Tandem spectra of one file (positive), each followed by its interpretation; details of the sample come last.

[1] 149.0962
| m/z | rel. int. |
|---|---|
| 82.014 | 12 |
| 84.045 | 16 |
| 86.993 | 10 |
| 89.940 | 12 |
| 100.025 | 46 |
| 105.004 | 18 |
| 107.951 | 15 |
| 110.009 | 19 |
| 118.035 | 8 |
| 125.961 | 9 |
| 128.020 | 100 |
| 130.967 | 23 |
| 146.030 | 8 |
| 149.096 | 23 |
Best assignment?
Best ion formula, uncertain: C10H13O+. Some main peaks are unassigned, so the spectrum may be mixed. Retention 142 s.

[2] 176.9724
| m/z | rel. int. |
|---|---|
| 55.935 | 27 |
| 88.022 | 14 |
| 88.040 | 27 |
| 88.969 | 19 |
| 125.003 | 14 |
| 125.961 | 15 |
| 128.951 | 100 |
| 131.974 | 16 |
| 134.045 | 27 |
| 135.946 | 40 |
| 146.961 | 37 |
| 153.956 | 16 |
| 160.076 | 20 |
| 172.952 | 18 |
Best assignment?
Likely inorganic or metal-containing ion. Retention 144 s.

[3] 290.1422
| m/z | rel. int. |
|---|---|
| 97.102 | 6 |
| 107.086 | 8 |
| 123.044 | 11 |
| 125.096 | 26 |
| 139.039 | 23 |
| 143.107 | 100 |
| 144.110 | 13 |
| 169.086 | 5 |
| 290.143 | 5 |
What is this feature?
Formula candidates: C13H24NO4S+ 0.78. Top candidate: [M+H]+ of C13H23NO4S. Under C13H24NO4S+: main product ions: 169.086 C9H13O3+, 143.107 C8H15O2+, 139.039 C7H7O3+, 125.096 C8H13O+, 123.044 C7H7O2+, 107.086 C8H11+, 97.102 C7H13+. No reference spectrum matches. Retention 144 s.

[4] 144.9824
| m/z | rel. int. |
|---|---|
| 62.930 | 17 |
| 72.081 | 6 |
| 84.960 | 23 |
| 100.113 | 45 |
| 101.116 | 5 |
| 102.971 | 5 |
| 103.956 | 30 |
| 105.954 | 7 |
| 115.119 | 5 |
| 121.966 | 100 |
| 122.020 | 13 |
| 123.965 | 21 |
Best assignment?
Likely inorganic or metal-containing ion. Retention 144 s.

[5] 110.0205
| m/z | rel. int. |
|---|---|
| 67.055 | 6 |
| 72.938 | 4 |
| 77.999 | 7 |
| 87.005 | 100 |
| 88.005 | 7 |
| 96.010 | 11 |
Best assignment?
Probably not a sample metabolite as such: magnesium adduct ion, MgC2H4N3O+. This scan alone may not settle the call. Retention 145 s.

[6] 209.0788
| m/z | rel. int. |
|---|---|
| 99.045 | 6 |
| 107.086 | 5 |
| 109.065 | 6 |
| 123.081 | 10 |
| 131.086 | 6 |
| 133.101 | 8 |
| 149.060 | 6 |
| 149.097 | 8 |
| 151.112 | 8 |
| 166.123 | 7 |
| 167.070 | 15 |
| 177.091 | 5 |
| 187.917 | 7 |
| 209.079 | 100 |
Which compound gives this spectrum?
By mass alone: 123.081 C8H11O+, 109.065 C7H9O+, 107.086 C8H11+, 99.045 C5H7O2+. Formula: undetermined. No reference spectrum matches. Retention 146 s.

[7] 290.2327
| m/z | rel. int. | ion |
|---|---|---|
| 69.034 | 8 | C4H5O+ |
| 93.070 | 30 | C7H9+ |
| 99.045 | 8 | C5H7O2+ |
| 101.060 | 7 | C5H9O2+ |
| 123.081 | 14 | C8H11O+ |
| 123.117 | 11 | C9H15+ |
| 124.112 | 100 |  |
| 125.116 | 13 |  |
| 127.075 | 7 | C7H11O2+ |
| 127.112 | 9 | C8H15O+ |
| 169.086 | 17 |  |
| 191.143 | 7 | C13H19O+ loss of C2H13NO3 |
| 209.154 | 47 | C13H21O2+ loss of C2H11NO2 |
| 268.891 | 16 |  |
What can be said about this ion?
Best ion formula, uncertain: C15H32NO4+. Retention 146 s.

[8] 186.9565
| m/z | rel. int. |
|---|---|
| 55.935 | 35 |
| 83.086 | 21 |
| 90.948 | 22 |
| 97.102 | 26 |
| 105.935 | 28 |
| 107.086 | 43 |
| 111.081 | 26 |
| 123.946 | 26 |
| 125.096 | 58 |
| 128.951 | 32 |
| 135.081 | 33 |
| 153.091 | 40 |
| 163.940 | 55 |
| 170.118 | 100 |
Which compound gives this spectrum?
Likely inorganic or metal-containing ion. Retention 148 s.

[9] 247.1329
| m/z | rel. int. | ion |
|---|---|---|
| 81.071 | 21 | C6H9+ |
| 83.086 | 40 | C6H11+ |
| 95.050 | 14 | C6H7O+ |
| 99.045 | 15 | C5H7O2+ |
| 119.086 | 16 | C9H11+ |
| 123.081 | 27 | C8H11O+ |
| 124.087 | 100 |  |
| 145.101 | 14 | C11H13+ |
| 153.091 | 17 | C9H13O2+ loss of C6H6O |
| 199.112 | 19 | C14H15O+ loss of CH4O2 |
| 211.133 | 29 |  |
| 213.112 | 17 |  |
| 224.927 | 20 |  |
| 247.133 | 17 | precursor |
Best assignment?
Ion formula C15H19O3+; adduct and structure open. Retention 149 s.

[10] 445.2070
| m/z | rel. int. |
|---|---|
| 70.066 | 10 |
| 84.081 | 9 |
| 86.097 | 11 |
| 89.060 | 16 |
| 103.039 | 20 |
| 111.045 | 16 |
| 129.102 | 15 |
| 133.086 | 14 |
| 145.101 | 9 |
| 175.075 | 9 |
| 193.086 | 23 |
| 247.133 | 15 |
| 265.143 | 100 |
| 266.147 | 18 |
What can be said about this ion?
Losses from the precursor: C6H12O6 to 265.143. By mass alone: 133.086 C6H13O3+, 129.102 C6H13N2O+, 111.045 C6H7O2+, 103.039 C4H7O3+, 89.060 C4H9O2+, 86.097 C5H12N+, 84.081 C5H10N+, 70.066 C4H8N+. Commonly read as 89.060 (polyethylene glycol unit), though other structures fit. Formula: undetermined. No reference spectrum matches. Retention 150 s.

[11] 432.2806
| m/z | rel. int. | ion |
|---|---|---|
| 87.045 | 4 | C4H7O2+ |
| 89.060 | 100 | C4H9O2+ (*CCOCCO) |
| 90.064 | 4 |  |
| 133.086 | 62 | C6H13O3+ (*CCOCCOCCO) |
| 134.089 | 5 |  |
| 177.112 | 13 | C8H17O4+ (*CCOCCOCCOCCO) |
| 415.254 | 8 |  |
What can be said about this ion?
[M+NH4]+ of C18H38O10, probably Nonaethylene glycol, OCCOCCOCCOCCOCCOCCOCCOCCOCCO. Retention 150 s.
Candidates for C18H38O10 [M+NH4]+, with the chance of each: Nonaethylene glycol, OCCOCCOCCOCCOCCOCCOCCOCCOCCO, p=88%; not listed, p=12%

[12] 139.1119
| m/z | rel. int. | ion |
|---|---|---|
| 55.055 | 23 | C4H7+ loss of C5H8O |
| 56.966 | 15 |  |
| 67.055 | 17 | C5H7+ loss of C4H8O |
| 74.097 | 17 |  |
| 79.055 | 27 | C6H7+ loss of C3H8O |
| 83.050 | 100 | C5H7O+ loss of C4H8 |
| 93.070 | 28 | C7H9+ loss of C2H6O |
| 95.050 | 17 | C6H7O+ loss of C3H8 |
| 95.086 | 24 | C7H11+ loss of C2H4O |
| 97.065 | 17 | C6H9O+ loss of C3H6 |
| 111.969 | 29 |  |
| 113.964 | 24 |  |
| 116.972 | 17 |  |
| 139.112 | 52 | precursor |
Which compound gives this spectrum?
C9H15O+; most likely C9H14O as [M+H]+. No structure assigned. Retention 150 s.
Candidates for C9H14O [M+H]+, with the chance of each: nona-1,3,5-trien-1-ol, CCCC=CC=CC=CO, p=9%; 2-pentylfuran, CCCCCc1ccco1, p=5%; not listed, p=86%

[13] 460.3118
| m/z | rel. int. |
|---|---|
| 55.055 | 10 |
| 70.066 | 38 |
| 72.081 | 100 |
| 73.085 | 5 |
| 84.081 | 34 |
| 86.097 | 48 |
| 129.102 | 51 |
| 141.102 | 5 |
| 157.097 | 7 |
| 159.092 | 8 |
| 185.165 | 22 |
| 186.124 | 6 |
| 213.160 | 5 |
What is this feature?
By mass alone: 159.092 C10H11N2+, 129.102 C6H13N2O+, 86.097 C5H12N+, 84.081 C5H10N+. Commonly read as 86.097 (leucine or isoleucine immonium), 84.081 (lysine or pipecolate immonium), though other structures fit. Formula: undetermined. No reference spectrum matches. Retention 151 s.

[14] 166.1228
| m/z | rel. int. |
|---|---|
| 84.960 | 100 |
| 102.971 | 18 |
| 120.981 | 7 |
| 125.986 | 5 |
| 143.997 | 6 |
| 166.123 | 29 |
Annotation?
Best ion formula, uncertain: C10H16NO+. Some main peaks are unassigned, so the spectrum may be mixed. Retention 153 s.

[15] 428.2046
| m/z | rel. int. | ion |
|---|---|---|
| 70.066 | 7 | C4H8N+ |
| 84.045 | 4 | C4H6NO+ |
| 86.097 | 36 | C5H12N+ |
| 104.107 | 90 | C5H14NO+ |
| 184.073 | 100 | C5H15NO4P+ |
| 185.077 | 5 |  |
| 237.124 | 5 |  |
| 410.194 | 6 | C17H33NO8P+ loss of H2O |
| 428.204 | 12 | precursor |
Identity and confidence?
Probably LPC 9:1;O2, C17H34NO9P, as [M+H]+. Retention 155 s.

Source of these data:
Sample origin: Homo sapiens
Mass spectrometer: Q Exactive
Study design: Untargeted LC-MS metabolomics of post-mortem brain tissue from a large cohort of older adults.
Material: brain tissue
Project: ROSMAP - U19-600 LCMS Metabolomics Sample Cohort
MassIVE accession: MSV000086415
